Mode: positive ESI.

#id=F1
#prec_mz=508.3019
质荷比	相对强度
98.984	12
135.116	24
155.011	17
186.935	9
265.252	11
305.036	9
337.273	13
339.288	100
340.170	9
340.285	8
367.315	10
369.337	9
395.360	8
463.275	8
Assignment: Tentative composition C24H47NO8P+. Another ion of the same compound would help confirm this. Confidence 0.55. Observed at 9.9 min.
Assigned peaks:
- 463.275 C23H44O7P+ loss of CH3NO
- 369.337 C23H45O3+
- 367.315 C23H43O3+
- 340.285 C20H38NO3+
- 339.288 C21H39O3+
- 337.273 C21H37O3+
- 265.252 C18H33O+
- 135.116 C10H15+
- 98.984 H4O4P+

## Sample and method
Organism: Homo sapiens
MS platform: maXis
Sample: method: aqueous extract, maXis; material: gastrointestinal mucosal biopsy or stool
Title: Human dataset
Repository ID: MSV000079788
